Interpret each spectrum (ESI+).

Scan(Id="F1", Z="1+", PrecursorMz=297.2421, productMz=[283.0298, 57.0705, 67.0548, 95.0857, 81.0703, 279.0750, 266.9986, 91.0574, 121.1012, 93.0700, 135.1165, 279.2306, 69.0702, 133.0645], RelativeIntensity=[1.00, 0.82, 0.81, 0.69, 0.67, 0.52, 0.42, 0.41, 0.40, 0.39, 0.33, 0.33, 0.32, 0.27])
Ion formula C18H33O3+; adduct and structure open. RT 264 s.
Assigned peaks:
- 57.0705 C4H9+
- 67.0548 C5H7+
- 69.0702 C5H9+
- 81.0703 C6H9+
- 93.0700 C7H9+
- 95.0857 C7H11+
- 121.1012 C9H13+ loss of C9H20O3
- 133.0645 C9H9O+ loss of C9H24O2
- 135.1165 C10H15+ loss of C8H18O3

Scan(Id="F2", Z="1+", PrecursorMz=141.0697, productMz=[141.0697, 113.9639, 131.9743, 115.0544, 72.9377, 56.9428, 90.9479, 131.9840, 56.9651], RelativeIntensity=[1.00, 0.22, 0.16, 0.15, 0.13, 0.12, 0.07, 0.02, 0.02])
Tentative composition C11H9+. RT 256 s.

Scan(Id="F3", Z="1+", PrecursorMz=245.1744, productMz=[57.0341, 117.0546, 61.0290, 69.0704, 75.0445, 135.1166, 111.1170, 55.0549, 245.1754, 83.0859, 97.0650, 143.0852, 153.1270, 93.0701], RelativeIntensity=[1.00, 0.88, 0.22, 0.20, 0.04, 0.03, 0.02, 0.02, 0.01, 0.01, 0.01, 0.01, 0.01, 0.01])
Ion C13H25O4+, likely [M+H]+ of C13H24O4; structure open. RT 215 s.
Assigned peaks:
- 57.0341 C3H5O+ loss of C10H20O3
- 61.0290 C2H5O2+ loss of C11H20O2
- 69.0704 C5H9+ loss of C8H16O4
- 117.0546 C5H9O3+ loss of C8H16O
- 245.1754 precursor

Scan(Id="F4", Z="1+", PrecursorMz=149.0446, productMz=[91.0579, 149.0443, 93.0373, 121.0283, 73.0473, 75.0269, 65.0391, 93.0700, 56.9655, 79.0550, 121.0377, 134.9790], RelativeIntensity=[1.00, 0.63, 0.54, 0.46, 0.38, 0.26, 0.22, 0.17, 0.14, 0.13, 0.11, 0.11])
No confident formula. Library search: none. RT 248 s.

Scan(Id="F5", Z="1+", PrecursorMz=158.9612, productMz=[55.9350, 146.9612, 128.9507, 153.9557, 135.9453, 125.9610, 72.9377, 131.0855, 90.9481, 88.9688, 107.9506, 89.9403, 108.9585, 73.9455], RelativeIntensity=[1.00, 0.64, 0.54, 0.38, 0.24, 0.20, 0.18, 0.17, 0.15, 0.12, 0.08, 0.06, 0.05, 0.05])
Likely inorganic or metal-containing ion. RT 229 s.

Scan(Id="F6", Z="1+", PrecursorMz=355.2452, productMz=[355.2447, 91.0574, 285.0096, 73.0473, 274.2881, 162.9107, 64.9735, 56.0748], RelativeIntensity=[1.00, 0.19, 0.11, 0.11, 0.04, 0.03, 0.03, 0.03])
Likely siloxane background ion. RT 264 s.

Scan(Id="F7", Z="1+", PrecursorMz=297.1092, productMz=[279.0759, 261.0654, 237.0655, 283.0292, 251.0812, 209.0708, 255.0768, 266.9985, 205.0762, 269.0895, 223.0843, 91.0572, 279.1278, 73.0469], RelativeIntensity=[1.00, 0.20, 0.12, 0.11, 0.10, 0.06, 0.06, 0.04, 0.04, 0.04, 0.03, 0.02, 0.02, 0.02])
Ion formula C16H18NaO4+; adduct and structure open. This ion alone may not settle the call. Some main peaks are unassigned, so the spectrum may be mixed. RT 217 s.

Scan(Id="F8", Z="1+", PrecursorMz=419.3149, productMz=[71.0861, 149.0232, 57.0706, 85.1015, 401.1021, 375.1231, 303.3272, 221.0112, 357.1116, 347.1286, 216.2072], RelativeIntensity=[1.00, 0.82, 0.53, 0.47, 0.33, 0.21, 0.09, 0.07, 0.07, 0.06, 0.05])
Ion C26H43O4+, likely [M+H]+ of C26H42O4; structure open. RT 244 s.
Possible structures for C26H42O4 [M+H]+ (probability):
- Diisononyl phthalate, CC(C)CCCCCCOC(=O)c1ccccc1C(=O)OCCCCCCC(C)C (0.30)
- Bis(3,5,5-trimethylhexyl) phthalate, CC(CCOC(=O)c1ccccc1C(=O)OCCC(C)CC(C)(C)C)CC(C)(C)C (0.05)
- bis(2,4-dimethylheptyl) benzene-1,2-dicarboxylate, CCCC(C)CC(C)COC(=O)c1ccccc1C(=O)OCC(C)CC(C)CCC (0.03)
- other (0.62)
Assigned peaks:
- 57.0706 C4H9+
- 71.0861 C5H11+
- 85.1015 C6H13+
- 149.0232 C8H5O3+

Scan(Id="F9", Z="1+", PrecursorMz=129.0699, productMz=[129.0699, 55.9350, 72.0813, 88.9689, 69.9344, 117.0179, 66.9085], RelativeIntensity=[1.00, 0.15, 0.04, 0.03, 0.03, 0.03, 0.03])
Tentative composition C10H9+. May be an in-source fragment. RT 219 s.

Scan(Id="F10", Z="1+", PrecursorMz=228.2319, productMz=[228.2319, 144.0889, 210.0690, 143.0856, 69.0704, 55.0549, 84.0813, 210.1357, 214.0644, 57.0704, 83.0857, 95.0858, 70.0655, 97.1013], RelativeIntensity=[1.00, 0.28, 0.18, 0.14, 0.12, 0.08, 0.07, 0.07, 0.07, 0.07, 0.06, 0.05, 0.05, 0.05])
Ion formula C14H30NO+; adduct and structure open. A better scan would help confirm this. RT 249 s.

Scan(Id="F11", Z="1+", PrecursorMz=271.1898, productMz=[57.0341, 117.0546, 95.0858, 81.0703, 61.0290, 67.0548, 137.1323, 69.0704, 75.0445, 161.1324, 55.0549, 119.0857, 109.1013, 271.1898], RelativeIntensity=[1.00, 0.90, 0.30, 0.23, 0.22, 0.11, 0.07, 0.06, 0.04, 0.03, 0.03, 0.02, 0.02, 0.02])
Ion C15H27O4+, likely [M+H]+ of C15H26O4; structure open. RT 248 s.
Assigned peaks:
- 57.0341 C3H5O+
- 61.0290 C2H5O2+
- 67.0548 C5H7+
- 69.0704 C5H9+
- 81.0703 C6H9+ loss of C9H18O4
- 95.0858 C7H11+ loss of C8H16O4
- 117.0546 C5H9O3+ loss of C10H18O
- 137.1323 C10H17+ loss of C5H10O4
- 271.1898 precursor

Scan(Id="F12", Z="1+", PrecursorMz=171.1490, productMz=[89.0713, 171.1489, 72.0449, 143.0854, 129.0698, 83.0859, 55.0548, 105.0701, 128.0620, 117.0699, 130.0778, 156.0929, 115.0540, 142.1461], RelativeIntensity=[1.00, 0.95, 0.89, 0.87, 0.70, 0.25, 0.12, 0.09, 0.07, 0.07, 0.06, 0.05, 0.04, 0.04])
Ion C9H19N2O+, likely [M+H]+ of C9H18N2O; structure open. RT 212 s.
Possible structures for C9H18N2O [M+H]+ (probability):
- 3-Cyclohexyl-1,1-dimethylurea, CN(C)C(=O)NC1CCCCC1 (0.27)
- other (0.73)
Assigned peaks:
- 55.0548 C4H7+ loss of C5H12N2O
- 72.0449 C3H6NO+ loss of C6H13N
- 83.0859 C6H11+ loss of C3H8N2O
- 89.0713 C3H9N2O+ loss of C6H10
- 171.1489 precursor

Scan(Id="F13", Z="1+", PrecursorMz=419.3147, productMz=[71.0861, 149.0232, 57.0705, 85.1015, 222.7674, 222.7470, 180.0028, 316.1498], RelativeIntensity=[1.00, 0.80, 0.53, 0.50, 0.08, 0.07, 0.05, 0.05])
Ion C26H43O4+, likely [M+H]+ of C26H42O4; structure open. RT 216 s.
Possible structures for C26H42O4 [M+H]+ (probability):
- Diisononyl phthalate, CC(C)CCCCCCOC(=O)c1ccccc1C(=O)OCCCCCCC(C)C (0.30)
- Bis(3,5,5-trimethylhexyl) phthalate, CC(CCOC(=O)c1ccccc1C(=O)OCCC(C)CC(C)(C)C)CC(C)(C)C (0.05)
- bis(2,4-dimethylheptyl) benzene-1,2-dicarboxylate, CCCC(C)CC(C)COC(=O)c1ccccc1C(=O)OCC(C)CC(C)CCC (0.03)
- other (0.62)
Assigned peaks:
- 57.0705 C4H9+
- 71.0861 C5H11+
- 85.1015 C6H13+
- 149.0232 C8H5O3+

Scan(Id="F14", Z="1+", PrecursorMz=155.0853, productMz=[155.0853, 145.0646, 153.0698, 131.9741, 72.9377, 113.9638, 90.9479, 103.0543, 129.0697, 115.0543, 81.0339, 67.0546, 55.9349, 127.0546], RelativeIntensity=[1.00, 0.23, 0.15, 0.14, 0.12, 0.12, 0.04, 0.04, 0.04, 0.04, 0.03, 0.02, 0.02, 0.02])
Ion formula C12H11+; adduct and structure open. May be an in-source fragment. RT 211 s.

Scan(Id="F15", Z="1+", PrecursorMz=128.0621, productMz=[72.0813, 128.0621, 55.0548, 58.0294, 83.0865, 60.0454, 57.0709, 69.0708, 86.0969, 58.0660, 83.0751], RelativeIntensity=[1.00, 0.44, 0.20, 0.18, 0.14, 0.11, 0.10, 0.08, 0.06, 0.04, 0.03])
No confident formula. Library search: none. RT 262 s.

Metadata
Listed for the study as a whole: Pseudomonas fluorescens CHA0, Pseudomonas donghuensis, Pseudomonas chlororaphis
Mass spectrometer: Q Exactive HF
Preparation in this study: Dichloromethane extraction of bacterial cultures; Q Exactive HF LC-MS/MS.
Extract: dichloromethane
Dataset: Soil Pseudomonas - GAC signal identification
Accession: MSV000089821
